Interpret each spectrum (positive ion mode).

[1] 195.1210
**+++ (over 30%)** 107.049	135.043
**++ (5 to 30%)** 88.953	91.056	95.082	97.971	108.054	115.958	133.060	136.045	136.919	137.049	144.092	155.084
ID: Composition C11H16NO2+; not identified further. What was isolated is the M+1 isotope of that ion. RT = 3.5 min

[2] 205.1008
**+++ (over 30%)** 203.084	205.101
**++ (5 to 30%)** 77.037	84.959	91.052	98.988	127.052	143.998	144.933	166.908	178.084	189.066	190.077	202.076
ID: Composition C16H13+; not identified further. This scan alone may not settle the call. RT = 3.8 min

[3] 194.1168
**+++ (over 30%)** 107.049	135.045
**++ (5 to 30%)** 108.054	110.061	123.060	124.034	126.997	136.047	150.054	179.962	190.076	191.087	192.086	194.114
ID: Best ion formula, uncertain: C11H16NO2+. This scan alone may not settle the call. RT = 3.8 min.
Peak assignments: 107.049: C7H7O+ (C4H9NO lost); 110.061: C6H8NO+ (C5H8O lost); 135.045: C8H7O2+ (C3H9N lost); 150.054: C8H8NO2+ (C3H8 lost)

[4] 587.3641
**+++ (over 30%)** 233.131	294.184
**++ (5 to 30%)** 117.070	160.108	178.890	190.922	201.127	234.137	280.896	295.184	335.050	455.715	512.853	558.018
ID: Likely Amitriptylinoxide, C[N+](C)([O-])CCC=C1c2ccccc2CCc2ccccc21 (C20H23NO, [2M+H]+). Likely class: Dibenzocycloheptenes. Another ion of the same compound would help confirm this. RT = 3.8 min.
Peak assignments: 117.070: C9H9+; 201.127: C14H17O+; 233.131: C18H17+ (*CCC=C1c2ccccc2CCc2ccccc21); 294.184: C20H24NO+

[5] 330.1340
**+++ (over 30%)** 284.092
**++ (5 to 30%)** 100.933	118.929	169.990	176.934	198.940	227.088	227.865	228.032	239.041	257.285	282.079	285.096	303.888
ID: Likely formula C18H19NO5 ([M+H]+, ion C18H20NO5+). Much of the strong signal is not assigned to this ion. RT = 4.1 min

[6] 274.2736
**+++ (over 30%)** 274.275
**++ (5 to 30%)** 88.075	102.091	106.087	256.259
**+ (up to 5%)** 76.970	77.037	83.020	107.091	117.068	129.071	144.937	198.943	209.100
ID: [M+H]+ of C16H35NO2; a weak lead is Lauryldiethanolamine, CCCCCCCCCCCCN(CCO)CCO or something close to it. Likely class: Organonitrogen compounds. RT = 4.3 min.
Ranked candidates: Lauryldiethanolamine, CCCCCCCCCCCCN(CCO)CCO as [M+H]+, p=0.61; Palmitic acid, CCCCCCCCCCCCCCCC(=O)O as [M+NH4]+, p=0.15; none of these, p=0.24
Peak assignments: 88.075: C4H10NO+; 102.091: C5H12NO+; 106.087: C4H12NO2+; 274.275: precursor

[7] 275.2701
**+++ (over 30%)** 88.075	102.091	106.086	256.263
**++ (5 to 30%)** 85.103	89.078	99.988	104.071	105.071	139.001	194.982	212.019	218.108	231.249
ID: Best ion formula, uncertain: C15H35N2O2+. RT = 4.4 min.
Peak assignments: 88.075: C4H10NO+; 102.091: C5H12NO+; 104.071: C4H10NO2+; 106.086: C4H12NO2+

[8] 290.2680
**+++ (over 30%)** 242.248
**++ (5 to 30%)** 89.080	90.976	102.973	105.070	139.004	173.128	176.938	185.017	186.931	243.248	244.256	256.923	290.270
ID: Composition C16H36NO3+; not identified further. This scan alone may not settle the call. RT = 4.4 min

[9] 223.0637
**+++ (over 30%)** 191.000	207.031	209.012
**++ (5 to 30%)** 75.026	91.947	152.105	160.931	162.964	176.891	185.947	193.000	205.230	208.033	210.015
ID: Best ion formula, uncertain: C9H19S3+. This scan alone may not settle the call. Much of the strong signal is not assigned to this ion. RT = 4.5 min

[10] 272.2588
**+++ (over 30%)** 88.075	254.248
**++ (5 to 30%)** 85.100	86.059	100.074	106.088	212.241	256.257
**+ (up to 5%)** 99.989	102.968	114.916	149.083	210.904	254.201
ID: Composition C16H34NO2+; not identified further. This scan alone may not settle the call. RT = 4.5 min.
Peak assignments: 86.059: C4H8NO+; 254.248: C16H32NO+ (H2O lost)

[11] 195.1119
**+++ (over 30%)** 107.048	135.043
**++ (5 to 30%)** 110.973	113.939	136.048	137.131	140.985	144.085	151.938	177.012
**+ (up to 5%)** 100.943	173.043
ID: Composition C10H15N2O2+; not identified further. This scan alone may not settle the call. RT = 4.5 min

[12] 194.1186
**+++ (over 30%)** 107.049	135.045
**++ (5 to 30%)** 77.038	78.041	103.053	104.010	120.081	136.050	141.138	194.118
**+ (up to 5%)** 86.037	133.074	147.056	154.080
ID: Best ion formula, uncertain: C11H16NO2+. This scan alone may not settle the call. RT = 4.6 min

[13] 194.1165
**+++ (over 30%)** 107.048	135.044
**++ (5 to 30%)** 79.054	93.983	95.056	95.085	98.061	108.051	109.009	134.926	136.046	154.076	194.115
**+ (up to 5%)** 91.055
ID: Best ion formula, uncertain: C11H16NO2+. This scan alone may not settle the call. RT = 4.7 min.
Ranked candidates for C11H16NO2 [M]+: (4-carboxyphenyl)methyl-trimethylazanium, C[N+](C)(C)Cc1ccc(C(=O)O)cc1, p=0.10; none of these, p=0.90
Peak assignments: 79.054: C6H7+; 91.055: C7H7+; 95.085: C7H11+ (C4H5NO2 lost); 107.048: C7H7O+ (C4H9NO lost); 135.044: C8H7O2+ (C3H9N lost); 194.115: precursor

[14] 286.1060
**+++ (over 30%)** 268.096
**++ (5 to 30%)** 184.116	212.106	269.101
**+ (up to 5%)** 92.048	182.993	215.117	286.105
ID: Neutral losses: H2O to 268.096, C2H2O3 to 212.106. Formula candidates: C16H16NO4+ (40% of fragment height). Top candidate: [M+H]+ of C16H15NO4. If C16H16NO4+: peaks explained: 268.096 C16H14NO3+, 212.106 C14H14NO+. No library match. RT = 4.7 min

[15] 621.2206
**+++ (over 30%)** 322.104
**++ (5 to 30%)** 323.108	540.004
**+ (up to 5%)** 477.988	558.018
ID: Best ion formula, uncertain: C34H34N2NaO8+. RT = 4.8 min.
Peak assignments: 322.104: C17H17NNaO4+

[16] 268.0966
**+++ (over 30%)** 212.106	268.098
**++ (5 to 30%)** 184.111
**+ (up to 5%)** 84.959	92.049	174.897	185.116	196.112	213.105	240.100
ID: Composition C16H14NO3+; not identified further. Likely class: Coumarins and derivatives. This scan alone may not settle the call. RT = 4.8 min.
Ranked candidates: Coumarin 343, O=C(O)c1cc2cc3c4c(c2oc1=O)CCCN4CCC3 as [M+H-H2O]+, p=0.30; Cc1cc2oc(=O)ccc2c2c3c([nH]c12)C(=O)CCC3 as [M+H]+, p=0.04; 8,9,10,11-tetrahydro-7H-pyrano[3,2-a]acridine-3,12-dione, O=c1ccc2c(ccc3[nH]c4c(c(=O)c32)CCCC4)o1 as [M+H]+, p=0.03; none of these, p=0.63
Peak assignments: 184.111: C13H14N+ (C3O3 lost); 196.112: C14H14N+ (C2O3 lost); 212.106: C14H14NO+ (C2O2 lost); 268.098: precursor

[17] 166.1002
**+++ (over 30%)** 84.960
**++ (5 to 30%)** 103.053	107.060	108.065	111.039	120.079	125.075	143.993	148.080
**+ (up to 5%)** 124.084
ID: No formula scored well. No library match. RT = 4.9 min

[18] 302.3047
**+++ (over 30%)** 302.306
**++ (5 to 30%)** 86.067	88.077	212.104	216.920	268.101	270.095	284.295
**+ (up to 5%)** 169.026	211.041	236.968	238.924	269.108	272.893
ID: Best ion formula, uncertain: C18H40NO2+. RT = 5.0 min

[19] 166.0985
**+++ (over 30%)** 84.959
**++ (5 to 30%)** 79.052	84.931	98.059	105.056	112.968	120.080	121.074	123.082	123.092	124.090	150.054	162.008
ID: Best ion formula, uncertain: C8H12N3O+. This scan alone may not settle the call. Much of the strong signal is not assigned to this ion. RT = 5.2 min

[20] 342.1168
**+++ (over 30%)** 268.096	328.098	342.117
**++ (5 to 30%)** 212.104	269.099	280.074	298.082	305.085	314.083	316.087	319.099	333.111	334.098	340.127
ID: Formula candidates: C19H20NO3S+ (47% of fragment height). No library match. RT = 5.3 min

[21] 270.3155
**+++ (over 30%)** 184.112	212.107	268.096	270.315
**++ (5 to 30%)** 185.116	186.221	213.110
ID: Composition C18H40N+; not identified further. This scan alone may not settle the call. Much of the strong signal is not assigned to this ion. RT = 5.4 min

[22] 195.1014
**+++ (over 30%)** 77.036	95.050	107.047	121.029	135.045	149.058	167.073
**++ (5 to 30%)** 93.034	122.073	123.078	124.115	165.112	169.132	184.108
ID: Composition C11H15O3+; not identified further. This scan alone may not settle the call. Much of the strong signal is not assigned to this ion. RT = 5.4 min

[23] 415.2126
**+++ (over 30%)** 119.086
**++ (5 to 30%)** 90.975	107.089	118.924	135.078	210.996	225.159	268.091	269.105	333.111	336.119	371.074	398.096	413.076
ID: Composition C24H31O6+; not identified further. This scan alone may not settle the call. Much of the strong signal is not assigned to this ion. RT = 5.5 min

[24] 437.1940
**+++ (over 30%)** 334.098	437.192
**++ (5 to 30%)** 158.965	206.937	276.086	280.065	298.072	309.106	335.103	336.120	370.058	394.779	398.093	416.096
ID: Best ion formula, uncertain: C24H30NaO6+. This scan alone may not settle the call. RT = 5.5 min

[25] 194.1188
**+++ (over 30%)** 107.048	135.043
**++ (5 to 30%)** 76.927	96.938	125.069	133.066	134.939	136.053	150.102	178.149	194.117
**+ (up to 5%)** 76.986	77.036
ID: Composition C11H16NO2+; not identified further. This scan alone may not settle the call. RT = 5.8 min

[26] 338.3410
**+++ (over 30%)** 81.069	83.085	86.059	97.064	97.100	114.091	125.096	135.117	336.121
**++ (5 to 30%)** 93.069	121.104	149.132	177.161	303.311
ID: Composition C22H44NO+; not identified further. RT = 6.0 min

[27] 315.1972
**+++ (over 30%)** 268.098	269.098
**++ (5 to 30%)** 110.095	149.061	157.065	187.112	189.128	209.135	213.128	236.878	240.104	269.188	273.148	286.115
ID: Best ion formula, uncertain: C20H27O3+. This scan alone may not settle the call. Much of the strong signal is not assigned to this ion. RT = 6.1 min

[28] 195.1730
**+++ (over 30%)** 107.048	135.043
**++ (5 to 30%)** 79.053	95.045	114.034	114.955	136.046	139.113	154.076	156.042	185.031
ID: Best ion formula, uncertain: C13H23O+. This scan alone may not settle the call. Much of the strong signal is not assigned to this ion. RT = 6.1 min

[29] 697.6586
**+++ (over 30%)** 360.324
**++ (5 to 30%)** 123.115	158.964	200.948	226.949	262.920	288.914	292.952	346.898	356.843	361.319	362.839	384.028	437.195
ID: Best ion formula, uncertain: C44H86N2NaO2+. This scan alone may not settle the call. RT = 6.1 min

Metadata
Mass spectrometer: maXis
Run type: pooled QC
Method: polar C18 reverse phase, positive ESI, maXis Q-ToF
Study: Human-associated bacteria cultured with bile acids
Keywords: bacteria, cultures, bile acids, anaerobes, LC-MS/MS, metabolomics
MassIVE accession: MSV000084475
